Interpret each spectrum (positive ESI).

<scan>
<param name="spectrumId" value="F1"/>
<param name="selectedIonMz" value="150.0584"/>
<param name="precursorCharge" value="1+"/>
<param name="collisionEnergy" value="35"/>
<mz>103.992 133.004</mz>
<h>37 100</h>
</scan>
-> Composition C5H12NO2S+; not identified further. This scan alone may not settle the call. Much of the strong signal is not assigned to this ion. RT 8.7 min.

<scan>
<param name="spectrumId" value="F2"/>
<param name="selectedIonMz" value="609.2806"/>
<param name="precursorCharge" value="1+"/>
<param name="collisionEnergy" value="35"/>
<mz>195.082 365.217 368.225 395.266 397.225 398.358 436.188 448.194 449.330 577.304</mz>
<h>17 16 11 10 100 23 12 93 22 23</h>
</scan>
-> Likely Reserpine, COC(=O)C1C2CC3c4[nH]c5cc(OC)ccc5c4CCN3CC2CC(OC(=O)c2cc(OC)c(OC)c(OC)c2)C1OC (C33H40N2O9, [M+H]+). This scan alone may not settle the call. RT 8.3 min.
Structure candidates for C33H40N2O9 [M+H]+, most likely first: Reserpine, COC(=O)C1C2CC3c4[nH]c5cc(OC)ccc5c4CCN3CC2CC(OC(=O)c2cc(OC)c(OC)c(OC)c2)C1OC: 0.77 | Methoserpidine, COC(=O)C1C2CC3c4[nH]c5ccc(OC)cc5c4CCN3CC2CC(OC(=O)c2cc(OC)c(OC)c(OC)c2)C1OC: 0.05 | none of these: 0.18

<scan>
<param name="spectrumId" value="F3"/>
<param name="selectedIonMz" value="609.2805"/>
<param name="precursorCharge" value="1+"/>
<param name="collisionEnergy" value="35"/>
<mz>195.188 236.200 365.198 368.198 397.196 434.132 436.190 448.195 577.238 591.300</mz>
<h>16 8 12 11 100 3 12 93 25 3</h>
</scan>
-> [M+H]+ of C33H40N2O9; probably Reserpine, COC(=O)C1C2CC3c4[nH]c5cc(OC)ccc5c4CCN3CC2CC(OC(=O)c2cc(OC)c(OC)c(OC)c2)C1OC or a near isomer. This scan alone may not settle the call. RT 8.3 min.
Structure candidates for C33H40N2O9 [M+H]+, most likely first: Reserpine, COC(=O)C1C2CC3c4[nH]c5cc(OC)ccc5c4CCN3CC2CC(OC(=O)c2cc(OC)c(OC)c(OC)c2)C1OC: 0.13 | Methoserpidine, COC(=O)C1C2CC3c4[nH]c5ccc(OC)cc5c4CCN3CC2CC(OC(=O)c2cc(OC)c(OC)c(OC)c2)C1OC: 0.07 | none of these: 0.80

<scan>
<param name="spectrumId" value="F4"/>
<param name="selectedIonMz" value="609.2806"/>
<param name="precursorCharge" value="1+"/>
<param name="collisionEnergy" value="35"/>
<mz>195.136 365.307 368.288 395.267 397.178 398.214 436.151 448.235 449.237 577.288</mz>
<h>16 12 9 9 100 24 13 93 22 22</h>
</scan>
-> [M+H]+ of C33H40N2O9; best candidate, uncertain: Reserpine, COC(=O)C1C2CC3c4[nH]c5cc(OC)ccc5c4CCN3CC2CC(OC(=O)c2cc(OC)c(OC)c(OC)c2)C1OC. This scan alone may not settle the call. RT 8.7 min.
Structure candidates for C33H40N2O9 [M+H]+, most likely first: Reserpine, COC(=O)C1C2CC3c4[nH]c5cc(OC)ccc5c4CCN3CC2CC(OC(=O)c2cc(OC)c(OC)c(OC)c2)C1OC: 0.51 | Methoserpidine, COC(=O)C1C2CC3c4[nH]c5ccc(OC)cc5c4CCN3CC2CC(OC(=O)c2cc(OC)c(OC)c(OC)c2)C1OC: 0.19 | COc1ccc2c3c([nH]c2c1)C1CC2C(CC(OC(=O)c4cc(OC)c(OC)c(OC)c4)C(OC)C2OC(C)=O)CN1CC3: 0.03 | none of these: 0.27

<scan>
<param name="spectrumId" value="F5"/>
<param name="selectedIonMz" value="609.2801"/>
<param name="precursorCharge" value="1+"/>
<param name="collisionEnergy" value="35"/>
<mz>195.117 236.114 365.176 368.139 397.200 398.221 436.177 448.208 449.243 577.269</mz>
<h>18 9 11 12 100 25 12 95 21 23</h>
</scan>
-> Likely Reserpine, COC(=O)C1C2CC3c4[nH]c5cc(OC)ccc5c4CCN3CC2CC(OC(=O)c2cc(OC)c(OC)c(OC)c2)C1OC (C33H40N2O9, [M+H]+). This scan alone may not settle the call. RT 8.5 min.
Structure candidates for C33H40N2O9 [M+H]+, most likely first: Reserpine, COC(=O)C1C2CC3c4[nH]c5cc(OC)ccc5c4CCN3CC2CC(OC(=O)c2cc(OC)c(OC)c(OC)c2)C1OC: 0.73 | Methoserpidine, COC(=O)C1C2CC3c4[nH]c5ccc(OC)cc5c4CCN3CC2CC(OC(=O)c2cc(OC)c(OC)c(OC)c2)C1OC: 0.06 | COC(=O)C1C(OC)C(OC(=O)c2cc(OC)c(OC)c(OC)c2)CC2CCN3CCc4c([nH]c5cc(OC)ccc45)C3C21: 0.04 | none of these: 0.17

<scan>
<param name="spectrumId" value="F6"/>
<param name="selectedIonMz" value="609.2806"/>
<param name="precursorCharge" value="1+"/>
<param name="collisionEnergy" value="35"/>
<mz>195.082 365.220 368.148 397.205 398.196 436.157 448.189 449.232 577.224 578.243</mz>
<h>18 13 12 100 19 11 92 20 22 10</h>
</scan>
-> Peaks explained: 448.189 C30H26NO3+, 398.196 C23H28NO5+, 195.082 C14H11O+. [M+H]+ of C33H40N2O9; best candidate, uncertain: Reserpine, COC(=O)C1C2CC3c4[nH]c5cc(OC)ccc5c4CCN3CC2CC(OC(=O)c2cc(OC)c(OC)c(OC)c2)C1OC. RT 8.6 min.
Structure candidates for C33H40N2O9 [M+H]+, most likely first: Reserpine, COC(=O)C1C2CC3c4[nH]c5cc(OC)ccc5c4CCN3CC2CC(OC(=O)c2cc(OC)c(OC)c(OC)c2)C1OC: 0.56 | Methoserpidine, COC(=O)C1C2CC3c4[nH]c5ccc(OC)cc5c4CCN3CC2CC(OC(=O)c2cc(OC)c(OC)c(OC)c2)C1OC: 0.21 | none of these: 0.23

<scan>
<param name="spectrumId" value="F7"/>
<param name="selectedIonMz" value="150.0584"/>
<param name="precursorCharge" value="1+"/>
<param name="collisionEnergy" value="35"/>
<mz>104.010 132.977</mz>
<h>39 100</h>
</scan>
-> Composition C5H12NO2S+; not identified further. This scan alone may not settle the call. Much of the strong signal is not assigned to this ion. RT 8.6 min.

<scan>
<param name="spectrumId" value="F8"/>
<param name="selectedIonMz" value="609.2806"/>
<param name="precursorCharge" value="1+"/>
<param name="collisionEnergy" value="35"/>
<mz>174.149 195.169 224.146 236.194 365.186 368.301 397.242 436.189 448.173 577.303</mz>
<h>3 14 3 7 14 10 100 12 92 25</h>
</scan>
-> Ion formula probably C33H41N2O9+. This scan alone may not settle the call. RT 8.2 min.

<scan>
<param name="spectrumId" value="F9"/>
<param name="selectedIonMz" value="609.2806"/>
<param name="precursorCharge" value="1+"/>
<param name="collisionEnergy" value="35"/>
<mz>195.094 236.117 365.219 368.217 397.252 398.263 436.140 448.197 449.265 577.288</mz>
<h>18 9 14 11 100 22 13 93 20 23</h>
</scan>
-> [M+H]+ of C33H40N2O9; best candidate, uncertain: Reserpine, COC(=O)C1C2CC3c4[nH]c5cc(OC)ccc5c4CCN3CC2CC(OC(=O)c2cc(OC)c(OC)c(OC)c2)C1OC. This scan alone may not settle the call. RT 8.5 min.
Structure candidates for C33H40N2O9 [M+H]+, most likely first: Reserpine, COC(=O)C1C2CC3c4[nH]c5cc(OC)ccc5c4CCN3CC2CC(OC(=O)c2cc(OC)c(OC)c(OC)c2)C1OC: 0.51 | Methoserpidine, COC(=O)C1C2CC3c4[nH]c5ccc(OC)cc5c4CCN3CC2CC(OC(=O)c2cc(OC)c(OC)c(OC)c2)C1OC: 0.26 | none of these: 0.23

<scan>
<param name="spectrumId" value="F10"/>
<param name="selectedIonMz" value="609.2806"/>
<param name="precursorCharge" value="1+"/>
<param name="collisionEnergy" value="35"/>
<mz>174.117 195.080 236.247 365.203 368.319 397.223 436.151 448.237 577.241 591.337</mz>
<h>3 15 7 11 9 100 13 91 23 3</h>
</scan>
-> [M+H]+ of C33H40N2O9; best candidate, uncertain: Reserpine, COC(=O)C1C2CC3c4[nH]c5cc(OC)ccc5c4CCN3CC2CC(OC(=O)c2cc(OC)c(OC)c(OC)c2)C1OC. This scan alone may not settle the call. RT 8.3 min.
Structure candidates for C33H40N2O9 [M+H]+, most likely first: Reserpine, COC(=O)C1C2CC3c4[nH]c5cc(OC)ccc5c4CCN3CC2CC(OC(=O)c2cc(OC)c(OC)c(OC)c2)C1OC: 0.55 | Methoserpidine, COC(=O)C1C2CC3c4[nH]c5ccc(OC)cc5c4CCN3CC2CC(OC(=O)c2cc(OC)c(OC)c(OC)c2)C1OC: 0.11 | none of these: 0.34

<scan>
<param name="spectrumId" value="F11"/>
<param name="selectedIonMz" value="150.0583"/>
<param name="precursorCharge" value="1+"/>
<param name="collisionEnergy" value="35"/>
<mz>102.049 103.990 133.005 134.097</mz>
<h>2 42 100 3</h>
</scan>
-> Ion formula probably C5H12NO2S+. Much of the strong signal is not assigned to this ion. RT 8.2 min.

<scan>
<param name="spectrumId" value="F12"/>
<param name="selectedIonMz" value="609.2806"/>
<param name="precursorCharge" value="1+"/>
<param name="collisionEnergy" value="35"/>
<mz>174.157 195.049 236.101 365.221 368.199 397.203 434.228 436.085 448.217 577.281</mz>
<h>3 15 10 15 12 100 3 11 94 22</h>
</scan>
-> [M+H]+ of C33H40N2O9; best candidate, uncertain: Reserpine, COC(=O)C1C2CC3c4[nH]c5cc(OC)ccc5c4CCN3CC2CC(OC(=O)c2cc(OC)c(OC)c(OC)c2)C1OC. This scan alone may not settle the call. RT 8.1 min.
Structure candidates for C33H40N2O9 [M+H]+, most likely first: Reserpine, COC(=O)C1C2CC3c4[nH]c5cc(OC)ccc5c4CCN3CC2CC(OC(=O)c2cc(OC)c(OC)c(OC)c2)C1OC: 0.52 | Methoserpidine, COC(=O)C1C2CC3c4[nH]c5ccc(OC)cc5c4CCN3CC2CC(OC(=O)c2cc(OC)c(OC)c(OC)c2)C1OC: 0.16 | COC(=O)C1=C(OC)C(OC(=O)c2cc(OC)c(OC)c(OC)c2)CC2CN3CCC4c5ccc(OC)cc5NC4C3CC12: 0.03 | none of these: 0.29

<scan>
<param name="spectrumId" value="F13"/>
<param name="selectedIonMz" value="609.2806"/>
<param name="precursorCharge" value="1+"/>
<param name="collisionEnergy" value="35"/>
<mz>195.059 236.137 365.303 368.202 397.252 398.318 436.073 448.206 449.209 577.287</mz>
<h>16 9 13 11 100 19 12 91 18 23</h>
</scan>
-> [M+H]+ of C33H40N2O9; best candidate, uncertain: Reserpine, COC(=O)C1C2CC3c4[nH]c5cc(OC)ccc5c4CCN3CC2CC(OC(=O)c2cc(OC)c(OC)c(OC)c2)C1OC. This scan alone may not settle the call. RT 8.5 min.
Structure candidates for C33H40N2O9 [M+H]+, most likely first: Reserpine, COC(=O)C1C2CC3c4[nH]c5cc(OC)ccc5c4CCN3CC2CC(OC(=O)c2cc(OC)c(OC)c(OC)c2)C1OC: 0.51 | Methoserpidine, COC(=O)C1C2CC3c4[nH]c5ccc(OC)cc5c4CCN3CC2CC(OC(=O)c2cc(OC)c(OC)c(OC)c2)C1OC: 0.26 | none of these: 0.23

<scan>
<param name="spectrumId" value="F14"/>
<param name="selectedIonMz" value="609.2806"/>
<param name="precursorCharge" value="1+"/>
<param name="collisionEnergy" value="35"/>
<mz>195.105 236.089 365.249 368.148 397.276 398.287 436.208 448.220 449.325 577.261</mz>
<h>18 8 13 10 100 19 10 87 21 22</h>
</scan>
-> [M+H]+ of C33H40N2O9; best candidate, uncertain: Reserpine, COC(=O)C1C2CC3c4[nH]c5cc(OC)ccc5c4CCN3CC2CC(OC(=O)c2cc(OC)c(OC)c(OC)c2)C1OC. This scan alone may not settle the call. RT 8.7 min.
Structure candidates for C33H40N2O9 [M+H]+, most likely first: Reserpine, COC(=O)C1C2CC3c4[nH]c5cc(OC)ccc5c4CCN3CC2CC(OC(=O)c2cc(OC)c(OC)c(OC)c2)C1OC: 0.58 | Methoserpidine, COC(=O)C1C2CC3c4[nH]c5ccc(OC)cc5c4CCN3CC2CC(OC(=O)c2cc(OC)c(OC)c(OC)c2)C1OC: 0.12 | none of these: 0.30

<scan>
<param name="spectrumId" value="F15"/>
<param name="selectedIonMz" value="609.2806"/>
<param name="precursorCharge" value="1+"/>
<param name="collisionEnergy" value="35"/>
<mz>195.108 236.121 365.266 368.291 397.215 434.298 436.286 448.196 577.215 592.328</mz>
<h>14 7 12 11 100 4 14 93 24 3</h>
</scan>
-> Tentatively Reserpine, COC(=O)C1C2CC3c4[nH]c5cc(OC)ccc5c4CCN3CC2CC(OC(=O)c2cc(OC)c(OC)c(OC)c2)C1OC or a related isomer (C33H40N2O9, [M+H]+). Likely class: Corynanthean-type alkaloids. RT 8.2 min.
Structure candidates for C33H40N2O9 [M+H]+, most likely first: Reserpine, COC(=O)C1C2CC3c4[nH]c5cc(OC)ccc5c4CCN3CC2CC(OC(=O)c2cc(OC)c(OC)c(OC)c2)C1OC: 0.44 | Methoserpidine, COC(=O)C1C2CC3c4[nH]c5ccc(OC)cc5c4CCN3CC2CC(OC(=O)c2cc(OC)c(OC)c(OC)c2)C1OC: 0.14 | none of these: 0.42

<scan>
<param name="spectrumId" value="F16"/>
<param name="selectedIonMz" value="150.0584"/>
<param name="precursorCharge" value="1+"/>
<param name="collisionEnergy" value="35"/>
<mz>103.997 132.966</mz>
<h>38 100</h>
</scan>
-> Composition C5H12NO2S+; not identified further. This scan alone may not settle the call. Much of the strong signal is not assigned to this ion. RT 8.6 min.

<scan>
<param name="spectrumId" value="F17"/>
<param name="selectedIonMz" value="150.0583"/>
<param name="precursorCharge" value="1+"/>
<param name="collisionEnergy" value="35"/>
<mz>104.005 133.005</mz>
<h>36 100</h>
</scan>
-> Composition C5H12NO2S+; not identified further. This scan alone may not settle the call. Much of the strong signal is not assigned to this ion. RT 8.7 min.

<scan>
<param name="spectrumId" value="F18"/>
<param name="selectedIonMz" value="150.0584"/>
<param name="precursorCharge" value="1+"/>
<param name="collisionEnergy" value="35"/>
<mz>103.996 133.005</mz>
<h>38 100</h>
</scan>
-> Composition C5H12NO2S+; not identified further. This scan alone may not settle the call. Much of the strong signal is not assigned to this ion. RT 8.6 min.

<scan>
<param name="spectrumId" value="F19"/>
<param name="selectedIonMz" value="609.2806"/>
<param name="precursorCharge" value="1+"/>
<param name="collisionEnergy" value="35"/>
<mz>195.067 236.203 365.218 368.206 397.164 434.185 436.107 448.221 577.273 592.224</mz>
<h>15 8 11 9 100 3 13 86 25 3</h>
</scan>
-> [M+H]+ of C33H40N2O9; best candidate, uncertain: Reserpine, COC(=O)C1C2CC3c4[nH]c5cc(OC)ccc5c4CCN3CC2CC(OC(=O)c2cc(OC)c(OC)c(OC)c2)C1OC. This scan alone may not settle the call. RT 8.2 min.
Structure candidates for C33H40N2O9 [M+H]+, most likely first: Reserpine, COC(=O)C1C2CC3c4[nH]c5cc(OC)ccc5c4CCN3CC2CC(OC(=O)c2cc(OC)c(OC)c(OC)c2)C1OC: 0.58 | Methoserpidine, COC(=O)C1C2CC3c4[nH]c5ccc(OC)cc5c4CCN3CC2CC(OC(=O)c2cc(OC)c(OC)c(OC)c2)C1OC: 0.13 | none of these: 0.29

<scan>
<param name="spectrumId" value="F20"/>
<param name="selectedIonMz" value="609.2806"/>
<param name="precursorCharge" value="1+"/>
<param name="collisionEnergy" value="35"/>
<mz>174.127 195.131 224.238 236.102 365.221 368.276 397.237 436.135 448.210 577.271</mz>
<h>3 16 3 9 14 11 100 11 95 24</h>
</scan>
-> Tentatively Reserpine, COC(=O)C1C2CC3c4[nH]c5cc(OC)ccc5c4CCN3CC2CC(OC(=O)c2cc(OC)c(OC)c(OC)c2)C1OC or a related isomer (C33H40N2O9, [M+H]+). Likely class: Corynanthean-type alkaloids. This scan alone may not settle the call. RT 8.2 min.
Structure candidates for C33H40N2O9 [M+H]+, most likely first: Reserpine, COC(=O)C1C2CC3c4[nH]c5cc(OC)ccc5c4CCN3CC2CC(OC(=O)c2cc(OC)c(OC)c(OC)c2)C1OC: 0.36 | Methoserpidine, COC(=O)C1C2CC3c4[nH]c5ccc(OC)cc5c4CCN3CC2CC(OC(=O)c2cc(OC)c(OC)c(OC)c2)C1OC: 0.12 | none of these: 0.52

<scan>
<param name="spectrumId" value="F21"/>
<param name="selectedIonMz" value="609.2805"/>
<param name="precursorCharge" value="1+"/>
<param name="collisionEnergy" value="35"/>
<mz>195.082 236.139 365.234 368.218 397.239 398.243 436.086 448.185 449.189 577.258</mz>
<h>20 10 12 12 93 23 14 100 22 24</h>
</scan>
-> [M+H]+ of C33H40N2O9; best candidate, uncertain: Reserpine, COC(=O)C1C2CC3c4[nH]c5cc(OC)ccc5c4CCN3CC2CC(OC(=O)c2cc(OC)c(OC)c(OC)c2)C1OC. This scan alone may not settle the call. RT 8.6 min.
Structure candidates for C33H40N2O9 [M+H]+, most likely first: Reserpine, COC(=O)C1C2CC3c4[nH]c5cc(OC)ccc5c4CCN3CC2CC(OC(=O)c2cc(OC)c(OC)c(OC)c2)C1OC: 0.55 | Methoserpidine, COC(=O)C1C2CC3c4[nH]c5ccc(OC)cc5c4CCN3CC2CC(OC(=O)c2cc(OC)c(OC)c(OC)c2)C1OC: 0.08 | none of these: 0.37

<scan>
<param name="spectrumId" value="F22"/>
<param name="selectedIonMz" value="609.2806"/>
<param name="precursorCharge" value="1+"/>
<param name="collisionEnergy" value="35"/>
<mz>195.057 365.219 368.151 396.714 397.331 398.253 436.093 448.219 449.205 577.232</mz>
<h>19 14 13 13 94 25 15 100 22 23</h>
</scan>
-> Likely formula C33H40N2O9 ([M+H]+, ion C33H41N2O9+). This scan alone may not settle the call. RT 8.6 min.
Structure candidates for C33H40N2O9 [M+H]+, most likely first: Reserpine, COC(=O)C1C2CC3c4[nH]c5cc(OC)ccc5c4CCN3CC2CC(OC(=O)c2cc(OC)c(OC)c(OC)c2)C1OC: 0.23 | Methoserpidine, COC(=O)C1C2CC3c4[nH]c5ccc(OC)cc5c4CCN3CC2CC(OC(=O)c2cc(OC)c(OC)c(OC)c2)C1OC: 0.18 | COC(=O)C1=C(OC)C(OC(=O)c2cc(OC)c(OC)c(OC)c2)CC2CN3CCC4c5ccc(OC)cc5NC4C3CC12: 0.05 | none of these: 0.54

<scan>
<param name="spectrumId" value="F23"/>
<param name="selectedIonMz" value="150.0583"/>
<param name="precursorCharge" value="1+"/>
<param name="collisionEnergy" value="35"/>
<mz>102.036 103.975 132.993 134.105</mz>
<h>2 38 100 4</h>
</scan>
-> Ion formula probably C5H12NO2S+. Much of the strong signal is not assigned to this ion. RT 8.1 min.

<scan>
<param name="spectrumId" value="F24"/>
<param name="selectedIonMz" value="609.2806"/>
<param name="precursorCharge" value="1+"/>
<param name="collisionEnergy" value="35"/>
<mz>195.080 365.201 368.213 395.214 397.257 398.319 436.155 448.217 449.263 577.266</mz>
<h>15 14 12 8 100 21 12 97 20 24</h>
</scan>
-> Ion formula probably C33H41N2O9+. This scan alone may not settle the call. RT 8.7 min.

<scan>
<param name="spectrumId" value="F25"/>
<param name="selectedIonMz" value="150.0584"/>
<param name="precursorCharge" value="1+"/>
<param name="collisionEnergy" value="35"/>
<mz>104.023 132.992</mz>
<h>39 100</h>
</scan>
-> Composition C5H12NO2S+; not identified further. This scan alone may not settle the call. Much of the strong signal is not assigned to this ion. RT 8.7 min.

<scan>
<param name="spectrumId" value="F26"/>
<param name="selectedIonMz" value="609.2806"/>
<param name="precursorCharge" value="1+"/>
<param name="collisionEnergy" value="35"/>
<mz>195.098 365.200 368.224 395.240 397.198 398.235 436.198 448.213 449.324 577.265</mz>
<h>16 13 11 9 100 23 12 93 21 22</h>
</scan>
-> [M+H]+ of C33H40N2O9; best candidate, uncertain: Reserpine, COC(=O)C1C2CC3c4[nH]c5cc(OC)ccc5c4CCN3CC2CC(OC(=O)c2cc(OC)c(OC)c(OC)c2)C1OC. This scan alone may not settle the call. RT 8.8 min.
Structure candidates for C33H40N2O9 [M+H]+, most likely first: Reserpine, COC(=O)C1C2CC3c4[nH]c5cc(OC)ccc5c4CCN3CC2CC(OC(=O)c2cc(OC)c(OC)c(OC)c2)C1OC: 0.58 | Methoserpidine, COC(=O)C1C2CC3c4[nH]c5ccc(OC)cc5c4CCN3CC2CC(OC(=O)c2cc(OC)c(OC)c(OC)c2)C1OC: 0.12 | none of these: 0.30

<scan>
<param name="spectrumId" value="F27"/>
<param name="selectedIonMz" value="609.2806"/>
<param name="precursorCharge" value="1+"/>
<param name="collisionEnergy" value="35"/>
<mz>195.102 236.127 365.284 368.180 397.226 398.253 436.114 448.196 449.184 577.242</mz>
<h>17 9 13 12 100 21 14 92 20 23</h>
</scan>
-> Assigned ions: 448.196 C23H30NO8+, 365.284 C26H37O+, 236.127 C13H18NO3+, 195.102 C11H15O3+. [M+H]+ of C33H40N2O9; best candidate, uncertain: Reserpine, COC(=O)C1C2CC3c4[nH]c5cc(OC)ccc5c4CCN3CC2CC(OC(=O)c2cc(OC)c(OC)c(OC)c2)C1OC. RT 8.6 min.
Structure candidates for C33H40N2O9 [M+H]+, most likely first: Reserpine, COC(=O)C1C2CC3c4[nH]c5cc(OC)ccc5c4CCN3CC2CC(OC(=O)c2cc(OC)c(OC)c(OC)c2)C1OC: 0.56 | Methoserpidine, COC(=O)C1C2CC3c4[nH]c5ccc(OC)cc5c4CCN3CC2CC(OC(=O)c2cc(OC)c(OC)c(OC)c2)C1OC: 0.27 | COc1ccc2c3c([nH]c2c1)C1CC2C(CC(OC(=O)c4cc(OC)c(OC)c(OC)c4)C(OC)C2OC(C)=O)CN1CC3: 0.06 | none of these: 0.11

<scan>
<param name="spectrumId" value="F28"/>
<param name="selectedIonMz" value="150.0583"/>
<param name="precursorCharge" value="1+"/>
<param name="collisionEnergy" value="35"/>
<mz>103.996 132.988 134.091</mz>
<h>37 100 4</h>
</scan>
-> Ion formula probably C5H12NO2S+. Much of the strong signal is not assigned to this ion. RT 8.1 min.

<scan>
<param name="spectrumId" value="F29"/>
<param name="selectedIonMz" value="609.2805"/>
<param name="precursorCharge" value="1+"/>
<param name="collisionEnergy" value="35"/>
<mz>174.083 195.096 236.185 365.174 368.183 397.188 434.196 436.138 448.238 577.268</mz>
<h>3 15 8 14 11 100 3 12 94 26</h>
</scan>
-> Tentatively Reserpine, COC(=O)C1C2CC3c4[nH]c5cc(OC)ccc5c4CCN3CC2CC(OC(=O)c2cc(OC)c(OC)c(OC)c2)C1OC or a related isomer (C33H40N2O9, [M+H]+). This scan alone may not settle the call. RT 8.3 min.
Structure candidates for C33H40N2O9 [M+H]+, most likely first: Reserpine, COC(=O)C1C2CC3c4[nH]c5cc(OC)ccc5c4CCN3CC2CC(OC(=O)c2cc(OC)c(OC)c(OC)c2)C1OC: 0.36 | Methoserpidine, COC(=O)C1C2CC3c4[nH]c5ccc(OC)cc5c4CCN3CC2CC(OC(=O)c2cc(OC)c(OC)c(OC)c2)C1OC: 0.12 | none of these: 0.52

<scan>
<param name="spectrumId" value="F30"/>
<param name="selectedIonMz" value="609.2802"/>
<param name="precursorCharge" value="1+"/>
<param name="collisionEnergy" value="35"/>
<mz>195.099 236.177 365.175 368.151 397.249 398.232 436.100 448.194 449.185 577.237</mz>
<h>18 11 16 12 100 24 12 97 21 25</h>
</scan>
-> [M+H]+ of C33H40N2O9; probably Reserpine, COC(=O)C1C2CC3c4[nH]c5cc(OC)ccc5c4CCN3CC2CC(OC(=O)c2cc(OC)c(OC)c(OC)c2)C1OC or a near isomer. This scan alone may not settle the call. RT 8.4 min.
Structure candidates for C33H40N2O9 [M+H]+, most likely first: Reserpine, COC(=O)C1C2CC3c4[nH]c5cc(OC)ccc5c4CCN3CC2CC(OC(=O)c2cc(OC)c(OC)c(OC)c2)C1OC: 0.13 | Methoserpidine, COC(=O)C1C2CC3c4[nH]c5ccc(OC)cc5c4CCN3CC2CC(OC(=O)c2cc(OC)c(OC)c(OC)c2)C1OC: 0.07 | none of these: 0.80

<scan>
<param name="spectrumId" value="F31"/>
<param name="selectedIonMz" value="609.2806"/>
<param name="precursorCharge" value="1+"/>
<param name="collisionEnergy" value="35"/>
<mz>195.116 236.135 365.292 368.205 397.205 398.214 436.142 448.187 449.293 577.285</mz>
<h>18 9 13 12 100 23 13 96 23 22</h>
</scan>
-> Peaks explained: 436.142 C24H22NO7+, 368.205 C19H30NO6+, 195.116 C15H15+. [M+H]+ of C33H40N2O9; best candidate, uncertain: Reserpine, COC(=O)C1C2CC3c4[nH]c5cc(OC)ccc5c4CCN3CC2CC(OC(=O)c2cc(OC)c(OC)c(OC)c2)C1OC. RT 8.5 min.
Structure candidates for C33H40N2O9 [M+H]+, most likely first: Reserpine, COC(=O)C1C2CC3c4[nH]c5cc(OC)ccc5c4CCN3CC2CC(OC(=O)c2cc(OC)c(OC)c(OC)c2)C1OC: 0.56 | none of these: 0.44

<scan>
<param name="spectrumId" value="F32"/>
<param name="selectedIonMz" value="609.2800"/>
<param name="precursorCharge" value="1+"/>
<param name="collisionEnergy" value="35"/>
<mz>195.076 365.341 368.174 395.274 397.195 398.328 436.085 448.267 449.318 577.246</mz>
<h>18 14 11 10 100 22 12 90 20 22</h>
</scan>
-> Ion formula probably C33H41N2O9+. This scan alone may not settle the call. RT 8.4 min.

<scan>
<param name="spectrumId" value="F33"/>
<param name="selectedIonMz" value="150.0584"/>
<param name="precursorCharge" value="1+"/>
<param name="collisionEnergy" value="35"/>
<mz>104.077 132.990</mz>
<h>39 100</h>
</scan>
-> Composition C5H12NO2S+; not identified further. This scan alone may not settle the call. Much of the strong signal is not assigned to this ion. RT 8.7 min.

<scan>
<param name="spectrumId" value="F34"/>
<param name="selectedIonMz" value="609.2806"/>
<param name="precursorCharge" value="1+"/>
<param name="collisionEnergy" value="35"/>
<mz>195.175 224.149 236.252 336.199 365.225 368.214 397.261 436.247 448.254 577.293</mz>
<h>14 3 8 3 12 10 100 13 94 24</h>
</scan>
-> [M+H]+ of C33H40N2O9; best candidate, uncertain: Reserpine, COC(=O)C1C2CC3c4[nH]c5cc(OC)ccc5c4CCN3CC2CC(OC(=O)c2cc(OC)c(OC)c(OC)c2)C1OC. This scan alone may not settle the call. RT 8.1 min.
Structure candidates for C33H40N2O9 [M+H]+, most likely first: Reserpine, COC(=O)C1C2CC3c4[nH]c5cc(OC)ccc5c4CCN3CC2CC(OC(=O)c2cc(OC)c(OC)c(OC)c2)C1OC: 0.51 | Methoserpidine, COC(=O)C1C2CC3c4[nH]c5ccc(OC)cc5c4CCN3CC2CC(OC(=O)c2cc(OC)c(OC)c(OC)c2)C1OC: 0.17 | none of these: 0.32

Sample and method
Species named by the depositors: Cucurbita maxima
Mass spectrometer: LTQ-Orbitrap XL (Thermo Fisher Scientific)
Sample: isolate: KDRI2022_SE67_CM0001; tissue: fruit; organism: Cucurbita maxima
Data set: LC-MS analysis of boiled squash
